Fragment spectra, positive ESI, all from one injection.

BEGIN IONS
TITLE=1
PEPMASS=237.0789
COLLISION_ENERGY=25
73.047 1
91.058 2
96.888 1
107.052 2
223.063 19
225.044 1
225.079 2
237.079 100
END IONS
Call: Reads as siloxane background ion.

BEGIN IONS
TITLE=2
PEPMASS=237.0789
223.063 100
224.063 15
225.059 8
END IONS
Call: Reads as siloxane background ion. This scan alone may not settle the call.

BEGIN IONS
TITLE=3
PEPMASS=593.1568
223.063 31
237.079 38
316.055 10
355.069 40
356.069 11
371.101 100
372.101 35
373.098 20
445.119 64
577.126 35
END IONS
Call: Reads as siloxane background ion. This scan alone may not settle the call.

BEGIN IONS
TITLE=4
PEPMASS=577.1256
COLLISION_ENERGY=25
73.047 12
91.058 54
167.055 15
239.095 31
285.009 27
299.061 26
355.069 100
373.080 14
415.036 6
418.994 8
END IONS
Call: Reads as siloxane background ion.

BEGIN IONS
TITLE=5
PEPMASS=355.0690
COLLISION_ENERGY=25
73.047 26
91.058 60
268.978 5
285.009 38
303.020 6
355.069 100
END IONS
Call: Reads as siloxane background ion.

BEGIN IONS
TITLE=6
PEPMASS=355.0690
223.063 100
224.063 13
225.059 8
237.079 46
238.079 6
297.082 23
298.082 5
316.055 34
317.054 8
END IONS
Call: Reads as siloxane background ion.

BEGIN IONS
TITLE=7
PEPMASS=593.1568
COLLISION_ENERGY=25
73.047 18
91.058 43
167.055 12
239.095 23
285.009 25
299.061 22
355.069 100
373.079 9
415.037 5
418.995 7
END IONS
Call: Reads as siloxane background ion.

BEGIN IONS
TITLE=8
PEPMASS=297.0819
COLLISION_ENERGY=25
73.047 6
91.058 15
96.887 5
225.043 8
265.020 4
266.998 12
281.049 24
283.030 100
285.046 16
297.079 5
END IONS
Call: Reads as iron adduct ion (FeC10H25O4S+).
